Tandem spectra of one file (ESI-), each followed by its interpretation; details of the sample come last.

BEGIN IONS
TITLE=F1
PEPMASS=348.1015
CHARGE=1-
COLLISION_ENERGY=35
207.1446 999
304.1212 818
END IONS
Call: Ion formula probably C16H18N3O4S-. This scan alone may not settle the call. Some main peaks are unassigned, so the spectrum may be mixed. Retention 2262 s.

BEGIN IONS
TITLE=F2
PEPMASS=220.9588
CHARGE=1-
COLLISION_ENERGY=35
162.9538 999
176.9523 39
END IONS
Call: Ion formula C8H5Cl2O3-; adduct and structure open. The selected precursor is its M+2 isotope peak. Retention 2250 s.

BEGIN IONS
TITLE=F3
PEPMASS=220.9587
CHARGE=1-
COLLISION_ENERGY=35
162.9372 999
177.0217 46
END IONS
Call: [M-H]- of C8H6Cl2O3; best candidate, uncertain: 2,4-Dichlorophenoxyacetic acid, O=C(O)COc1ccc(Cl)cc1Cl. Likely class: Benzene and substituted derivatives. The selected precursor is its M+2 isotope peak. Retention 2259 s.

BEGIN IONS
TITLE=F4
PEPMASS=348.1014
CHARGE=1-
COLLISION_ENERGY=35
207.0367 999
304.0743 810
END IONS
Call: Tentatively Ampicillin, CC1(C)SC2C(NC(=O)C(N)c3ccccc3)C(=O)N2C1C(=O)O or a related isomer (C16H19N3O4S, [M-H]-). This scan alone may not settle the call. Retention 2248 s.
Structure candidates for C16H19N3O4S [M-H]-, most likely first: Ampicillin, CC1(C)SC2C(NC(=O)C(N)c3ccccc3)C(=O)N2C1C(=O)O 0.68; Penicillin T, CC1(C)SC2C(NC(=O)Cc3ccc(N)cc3)C(=O)N2C1C(=O)O 0.03; something else 0.29

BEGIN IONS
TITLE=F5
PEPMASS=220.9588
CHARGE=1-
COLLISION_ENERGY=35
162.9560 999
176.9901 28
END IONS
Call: Ion formula C8H5Cl2O3-; adduct and structure open. The selected precursor is its M+2 isotope peak. Retention 2254 s.

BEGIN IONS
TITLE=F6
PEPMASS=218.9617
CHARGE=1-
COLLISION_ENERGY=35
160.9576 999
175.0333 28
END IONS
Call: Tentatively 2,4-Dichlorophenoxyacetic acid, O=C(O)COc1ccc(Cl)cc1Cl or a related isomer (C8H6Cl2O3, [M-H]-). Retention 2262 s.
Structure candidates for C8H6Cl2O3 [M-H]-, most likely first: 2,4-Dichlorophenoxyacetic acid, O=C(O)COc1ccc(Cl)cc1Cl 0.28; something else 0.72

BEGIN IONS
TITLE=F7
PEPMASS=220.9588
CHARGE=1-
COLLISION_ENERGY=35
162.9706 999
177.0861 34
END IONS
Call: Ion formula probably C8H5Cl2O3-. The selected precursor is its M+2 isotope peak. Retention 2248 s.

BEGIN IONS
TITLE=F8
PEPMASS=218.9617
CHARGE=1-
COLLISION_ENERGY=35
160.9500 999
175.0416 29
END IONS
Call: [M-H]- of C8H6Cl2O3; best candidate, uncertain: 2,4-Dichlorophenoxyacetic acid, O=C(O)COc1ccc(Cl)cc1Cl. Some main peaks are unassigned, so the spectrum may be mixed. Retention 2249 s.

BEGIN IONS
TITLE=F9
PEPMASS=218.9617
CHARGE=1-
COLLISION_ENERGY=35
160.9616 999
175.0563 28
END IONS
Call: Ion formula C8H5Cl2O3-; adduct and structure open. Some main peaks are unassigned, so the spectrum may be mixed. Retention 2251 s.

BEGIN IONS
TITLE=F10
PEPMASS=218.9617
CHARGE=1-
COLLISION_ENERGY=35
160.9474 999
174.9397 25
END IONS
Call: Ion formula C8H5Cl2O3-; adduct and structure open. This scan alone may not settle the call. Some main peaks are unassigned, so the spectrum may be mixed. Retention 2253 s.

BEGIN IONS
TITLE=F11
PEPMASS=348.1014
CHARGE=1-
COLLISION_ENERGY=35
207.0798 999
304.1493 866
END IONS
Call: Ion formula probably C16H18N3O4S-. This scan alone may not settle the call. Retention 2264 s.

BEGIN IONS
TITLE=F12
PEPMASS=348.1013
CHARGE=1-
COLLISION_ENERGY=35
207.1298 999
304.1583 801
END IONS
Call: Ion formula probably C16H18N3O4S-. This scan alone may not settle the call. Some main peaks are unassigned, so the spectrum may be mixed. Retention 2246 s.

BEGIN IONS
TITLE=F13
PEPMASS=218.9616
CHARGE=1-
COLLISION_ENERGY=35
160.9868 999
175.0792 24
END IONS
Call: Ion formula probably C8H5Cl2O3-. Some main peaks are unassigned, so the spectrum may be mixed. Retention 2264 s.

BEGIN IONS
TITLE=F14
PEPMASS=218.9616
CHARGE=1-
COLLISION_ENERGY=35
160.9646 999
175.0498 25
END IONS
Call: Ion formula probably C8H5Cl2O3-. Some main peaks are unassigned, so the spectrum may be mixed. Retention 2246 s.

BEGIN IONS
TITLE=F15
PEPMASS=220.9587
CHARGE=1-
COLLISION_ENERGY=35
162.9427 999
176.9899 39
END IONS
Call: Ion formula probably C8H5Cl2O3-. The selected precursor is its M+2 isotope peak. Retention 2245 s.

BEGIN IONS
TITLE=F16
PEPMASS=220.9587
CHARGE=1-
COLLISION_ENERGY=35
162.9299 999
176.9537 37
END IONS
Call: Ion formula C8H5Cl2O3-; adduct and structure open. The selected precursor is its M+2 isotope peak. Retention 2252 s.

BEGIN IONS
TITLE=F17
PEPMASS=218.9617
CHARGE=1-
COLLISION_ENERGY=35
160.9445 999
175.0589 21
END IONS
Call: Ion formula probably C8H5Cl2O3-. This scan alone may not settle the call. Some main peaks are unassigned, so the spectrum may be mixed. Retention 2248 s.

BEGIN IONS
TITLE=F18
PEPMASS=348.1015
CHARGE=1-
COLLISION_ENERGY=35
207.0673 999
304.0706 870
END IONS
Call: Tentatively Ampicillin, CC1(C)SC2C(NC(=O)C(N)c3ccccc3)C(=O)N2C1C(=O)O or a related isomer (C16H19N3O4S, [M-H]-). This scan alone may not settle the call. Retention 2251 s.
Structure candidates for C16H19N3O4S [M-H]-, most likely first: Ampicillin, CC1(C)SC2C(NC(=O)C(N)c3ccccc3)C(=O)N2C1C(=O)O 0.68; Penicillin T, CC1(C)SC2C(NC(=O)Cc3ccc(N)cc3)C(=O)N2C1C(=O)O 0.03; something else 0.29

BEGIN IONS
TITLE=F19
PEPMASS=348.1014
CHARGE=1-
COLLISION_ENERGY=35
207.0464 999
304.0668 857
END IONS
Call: Tentatively Ampicillin, CC1(C)SC2C(NC(=O)C(N)c3ccccc3)C(=O)N2C1C(=O)O or a related isomer (C16H19N3O4S, [M-H]-). This scan alone may not settle the call. Retention 2250 s.
Structure candidates for C16H19N3O4S [M-H]-, most likely first: Ampicillin, CC1(C)SC2C(NC(=O)C(N)c3ccccc3)C(=O)N2C1C(=O)O 0.68; Penicillin T, CC1(C)SC2C(NC(=O)Cc3ccc(N)cc3)C(=O)N2C1C(=O)O 0.03; something else 0.29

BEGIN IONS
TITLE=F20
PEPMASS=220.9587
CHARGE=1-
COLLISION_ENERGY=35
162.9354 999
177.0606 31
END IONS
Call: [M-H]- of C8H6Cl2O3; best candidate, uncertain: 2,4-Dichlorophenoxyacetic acid, O=C(O)COc1ccc(Cl)cc1Cl. Likely class: Benzene and substituted derivatives. The selected precursor is its M+2 isotope peak. Retention 2262 s.

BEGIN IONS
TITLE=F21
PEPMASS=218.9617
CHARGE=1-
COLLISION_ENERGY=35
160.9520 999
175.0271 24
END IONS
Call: Ion formula probably C8H5Cl2O3-. Some main peaks are unassigned, so the spectrum may be mixed. Retention 2255 s.

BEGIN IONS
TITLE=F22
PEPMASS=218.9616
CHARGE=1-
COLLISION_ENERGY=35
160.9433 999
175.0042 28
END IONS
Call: Ion formula probably C8H5Cl2O3-. This scan alone may not settle the call. Some main peaks are unassigned, so the spectrum may be mixed. Retention 2260 s.

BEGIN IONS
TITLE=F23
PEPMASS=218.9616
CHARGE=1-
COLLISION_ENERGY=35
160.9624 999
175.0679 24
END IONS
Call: Ion formula C8H5Cl2O3-; adduct and structure open. This scan alone may not settle the call. Some main peaks are unassigned, so the spectrum may be mixed. Retention 2258 s.

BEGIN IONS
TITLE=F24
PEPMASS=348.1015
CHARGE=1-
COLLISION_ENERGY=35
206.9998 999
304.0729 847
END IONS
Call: Tentatively Ampicillin, CC1(C)SC2C(NC(=O)C(N)c3ccccc3)C(=O)N2C1C(=O)O or a related isomer (C16H19N3O4S, [M-H]-). This scan alone may not settle the call. Retention 2253 s.
Structure candidates for C16H19N3O4S [M-H]-, most likely first: Ampicillin, CC1(C)SC2C(NC(=O)C(N)c3ccccc3)C(=O)N2C1C(=O)O 0.68; Penicillin T, CC1(C)SC2C(NC(=O)Cc3ccc(N)cc3)C(=O)N2C1C(=O)O 0.03; something else 0.29

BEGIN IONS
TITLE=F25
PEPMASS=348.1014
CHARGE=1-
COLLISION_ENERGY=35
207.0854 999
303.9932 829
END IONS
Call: Tentatively Ampicillin, CC1(C)SC2C(NC(=O)C(N)c3ccccc3)C(=O)N2C1C(=O)O or a related isomer (C16H19N3O4S, [M-H]-). This scan alone may not settle the call. Retention 2259 s.
Structure candidates for C16H19N3O4S [M-H]-, most likely first: Ampicillin, CC1(C)SC2C(NC(=O)C(N)c3ccccc3)C(=O)N2C1C(=O)O 0.68; Penicillin T, CC1(C)SC2C(NC(=O)Cc3ccc(N)cc3)C(=O)N2C1C(=O)O 0.03; something else 0.29

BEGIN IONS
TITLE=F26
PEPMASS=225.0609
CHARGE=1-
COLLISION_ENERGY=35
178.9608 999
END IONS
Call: Ion formula probably C7H13O8-. Some main peaks are unassigned, so the spectrum may be mixed. Retention 2263 s.

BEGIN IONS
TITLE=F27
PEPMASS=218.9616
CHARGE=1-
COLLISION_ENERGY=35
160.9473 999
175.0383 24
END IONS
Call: Ion formula probably C8H5Cl2O3-. Some main peaks are unassigned, so the spectrum may be mixed. Retention 2257 s.

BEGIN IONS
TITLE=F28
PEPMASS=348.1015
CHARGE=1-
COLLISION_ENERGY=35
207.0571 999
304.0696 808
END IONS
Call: Tentatively Ampicillin, CC1(C)SC2C(NC(=O)C(N)c3ccccc3)C(=O)N2C1C(=O)O or a related isomer (C16H19N3O4S, [M-H]-). This scan alone may not settle the call. Retention 2255 s.
Structure candidates for C16H19N3O4S [M-H]-, most likely first: Ampicillin, CC1(C)SC2C(NC(=O)C(N)c3ccccc3)C(=O)N2C1C(=O)O 0.68; Penicillin T, CC1(C)SC2C(NC(=O)Cc3ccc(N)cc3)C(=O)N2C1C(=O)O 0.03; something else 0.29

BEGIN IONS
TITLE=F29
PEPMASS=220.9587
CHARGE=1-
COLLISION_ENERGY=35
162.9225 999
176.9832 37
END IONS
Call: Ion formula probably C8H5Cl2O3-. The selected precursor is its M+2 isotope peak. Retention 2246 s.

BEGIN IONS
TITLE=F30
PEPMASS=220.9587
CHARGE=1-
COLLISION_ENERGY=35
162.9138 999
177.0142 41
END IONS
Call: Ion formula C8H5Cl2O3-; adduct and structure open. The selected precursor is its M+2 isotope peak. Retention 2255 s.

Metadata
Listed for the study as a whole: Jatropha curcas, blank sample
Instrument: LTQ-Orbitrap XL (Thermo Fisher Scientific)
Sample metadata: tissue: fruit; organism: Jatropha curcas; dev stage: stage 3; isolate: KDRI2022_SE15_JC0003
Study: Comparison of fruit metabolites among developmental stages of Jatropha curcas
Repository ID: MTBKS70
